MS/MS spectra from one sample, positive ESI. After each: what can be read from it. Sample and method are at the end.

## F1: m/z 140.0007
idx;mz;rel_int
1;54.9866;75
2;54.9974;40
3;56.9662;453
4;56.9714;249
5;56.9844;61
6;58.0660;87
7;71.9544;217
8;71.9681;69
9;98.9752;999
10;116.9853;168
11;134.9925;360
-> Likely inorganic or metal-containing ion. (p = 0.80). Retention time: 0.1 min.

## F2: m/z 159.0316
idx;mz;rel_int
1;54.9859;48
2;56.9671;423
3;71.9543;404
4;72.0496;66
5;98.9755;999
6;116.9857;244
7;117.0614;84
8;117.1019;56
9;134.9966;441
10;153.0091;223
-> Likely inorganic or metal-containing ion. (p = 0.80). Retention time: 0.1 min.

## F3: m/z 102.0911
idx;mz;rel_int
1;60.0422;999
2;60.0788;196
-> Ion formula probably C5H12NO+. Some main peaks are unassigned, so the spectrum may be mixed. Retention time: 0.2 min.

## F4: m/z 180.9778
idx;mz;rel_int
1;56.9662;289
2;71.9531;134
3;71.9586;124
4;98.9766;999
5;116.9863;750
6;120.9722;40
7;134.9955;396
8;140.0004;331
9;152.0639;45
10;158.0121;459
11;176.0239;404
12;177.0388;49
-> Likely calcium adduct ion: CaC4H6O4Na+. (p = 0.73). Retention time: 0.2 min.

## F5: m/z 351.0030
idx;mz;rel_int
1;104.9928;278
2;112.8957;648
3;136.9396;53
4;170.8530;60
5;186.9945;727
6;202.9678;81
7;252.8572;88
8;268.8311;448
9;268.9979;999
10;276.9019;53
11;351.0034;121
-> Likely salt cluster ion: C8H12O8Na5+. (p = 0.88). Retention time: 0.4 min.

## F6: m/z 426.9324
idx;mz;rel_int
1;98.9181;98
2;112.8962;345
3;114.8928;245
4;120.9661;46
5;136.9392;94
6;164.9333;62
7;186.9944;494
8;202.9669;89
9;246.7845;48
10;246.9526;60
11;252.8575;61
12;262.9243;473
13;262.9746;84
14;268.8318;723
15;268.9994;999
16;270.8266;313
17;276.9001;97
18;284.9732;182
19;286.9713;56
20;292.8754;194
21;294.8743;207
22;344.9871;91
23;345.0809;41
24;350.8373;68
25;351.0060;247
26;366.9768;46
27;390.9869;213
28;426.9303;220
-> Likely inorganic or metal-containing ion. (p = 0.80). Retention time: 0.4 min.

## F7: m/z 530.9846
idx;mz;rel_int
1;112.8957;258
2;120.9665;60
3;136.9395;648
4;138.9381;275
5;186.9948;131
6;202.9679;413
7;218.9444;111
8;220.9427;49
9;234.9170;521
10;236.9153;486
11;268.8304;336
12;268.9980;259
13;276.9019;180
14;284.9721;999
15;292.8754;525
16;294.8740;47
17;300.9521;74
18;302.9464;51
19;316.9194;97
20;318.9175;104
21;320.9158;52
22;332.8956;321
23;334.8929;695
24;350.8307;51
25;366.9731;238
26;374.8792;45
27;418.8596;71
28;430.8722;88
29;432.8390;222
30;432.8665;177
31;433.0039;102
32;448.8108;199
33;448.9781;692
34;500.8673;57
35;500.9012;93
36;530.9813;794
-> Likely inorganic or metal-containing ion. (p = 0.80). Retention time: 0.4 min.

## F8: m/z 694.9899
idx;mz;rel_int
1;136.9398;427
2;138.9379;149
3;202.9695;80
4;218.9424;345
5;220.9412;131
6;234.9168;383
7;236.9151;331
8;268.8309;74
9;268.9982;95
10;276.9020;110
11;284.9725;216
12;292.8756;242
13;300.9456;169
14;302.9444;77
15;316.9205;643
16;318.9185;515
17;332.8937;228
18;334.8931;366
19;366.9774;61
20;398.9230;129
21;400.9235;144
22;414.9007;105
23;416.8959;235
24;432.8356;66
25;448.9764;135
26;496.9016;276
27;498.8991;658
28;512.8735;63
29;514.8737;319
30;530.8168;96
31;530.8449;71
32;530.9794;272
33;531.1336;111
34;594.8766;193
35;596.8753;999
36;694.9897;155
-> Likely inorganic or metal-containing ion. (p = 0.80). Retention time: 0.4 min.

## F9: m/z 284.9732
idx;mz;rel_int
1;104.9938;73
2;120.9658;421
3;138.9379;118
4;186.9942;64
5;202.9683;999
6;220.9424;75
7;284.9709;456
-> Likely inorganic or metal-containing ion. (p = 0.80). Retention time: 0.4 min.

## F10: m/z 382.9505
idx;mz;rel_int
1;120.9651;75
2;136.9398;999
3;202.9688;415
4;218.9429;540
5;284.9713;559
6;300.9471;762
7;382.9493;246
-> Likely inorganic or metal-containing ion. (p = 0.80). Retention time: 0.4 min.

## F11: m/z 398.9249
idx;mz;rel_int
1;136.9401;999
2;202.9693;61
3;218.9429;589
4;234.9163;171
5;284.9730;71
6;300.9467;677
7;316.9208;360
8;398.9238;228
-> Likely inorganic or metal-containing ion. (p = 0.80). Retention time: 0.4 min.

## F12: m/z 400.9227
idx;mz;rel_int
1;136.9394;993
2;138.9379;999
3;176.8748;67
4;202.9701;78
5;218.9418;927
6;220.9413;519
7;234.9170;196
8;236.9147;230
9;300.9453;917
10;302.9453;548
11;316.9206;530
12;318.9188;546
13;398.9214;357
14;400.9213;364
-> Likely inorganic or metal-containing ion. (p = 0.80). Retention time: 0.4 min.

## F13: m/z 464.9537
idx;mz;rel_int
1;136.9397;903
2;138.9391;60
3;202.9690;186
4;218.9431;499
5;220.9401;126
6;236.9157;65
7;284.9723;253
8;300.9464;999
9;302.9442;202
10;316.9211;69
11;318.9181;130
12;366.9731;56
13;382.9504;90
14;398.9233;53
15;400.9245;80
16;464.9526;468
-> Likely inorganic or metal-containing ion. (p = 0.80). Retention time: 0.4 min.

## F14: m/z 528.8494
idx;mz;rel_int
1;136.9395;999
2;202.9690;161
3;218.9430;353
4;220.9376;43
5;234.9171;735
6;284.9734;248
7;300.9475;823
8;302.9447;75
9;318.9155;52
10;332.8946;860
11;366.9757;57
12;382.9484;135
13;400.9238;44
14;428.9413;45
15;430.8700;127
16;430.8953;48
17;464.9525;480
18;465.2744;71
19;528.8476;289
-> Likely inorganic or metal-containing ion. (p = 0.80). Retention time: 0.4 min.

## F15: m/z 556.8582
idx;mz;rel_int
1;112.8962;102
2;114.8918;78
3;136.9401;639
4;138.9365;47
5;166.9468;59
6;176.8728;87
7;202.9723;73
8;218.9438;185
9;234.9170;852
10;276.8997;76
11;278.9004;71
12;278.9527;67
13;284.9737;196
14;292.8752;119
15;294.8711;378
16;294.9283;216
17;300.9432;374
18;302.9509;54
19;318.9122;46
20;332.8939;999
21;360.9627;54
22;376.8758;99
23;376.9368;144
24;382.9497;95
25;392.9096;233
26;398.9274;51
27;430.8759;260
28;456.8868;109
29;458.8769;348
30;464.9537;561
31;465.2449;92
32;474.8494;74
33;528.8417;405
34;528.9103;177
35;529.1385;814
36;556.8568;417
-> Likely inorganic or metal-containing ion. (p = 0.80). Retention time: 0.4 min.

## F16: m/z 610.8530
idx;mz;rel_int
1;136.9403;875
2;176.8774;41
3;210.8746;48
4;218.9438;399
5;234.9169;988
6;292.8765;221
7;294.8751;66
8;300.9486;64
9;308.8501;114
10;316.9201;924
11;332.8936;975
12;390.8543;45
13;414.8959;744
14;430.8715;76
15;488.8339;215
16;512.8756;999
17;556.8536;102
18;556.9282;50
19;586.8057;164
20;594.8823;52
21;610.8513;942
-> Likely inorganic or metal-containing ion. (p = 0.80). Retention time: 0.4 min.

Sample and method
Species: Mus musculus
Study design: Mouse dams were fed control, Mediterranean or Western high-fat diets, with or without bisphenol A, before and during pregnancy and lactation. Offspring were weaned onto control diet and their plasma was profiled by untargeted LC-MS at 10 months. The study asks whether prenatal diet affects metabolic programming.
Material: plasma
Treatment: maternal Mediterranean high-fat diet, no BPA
Time: 10 months
Data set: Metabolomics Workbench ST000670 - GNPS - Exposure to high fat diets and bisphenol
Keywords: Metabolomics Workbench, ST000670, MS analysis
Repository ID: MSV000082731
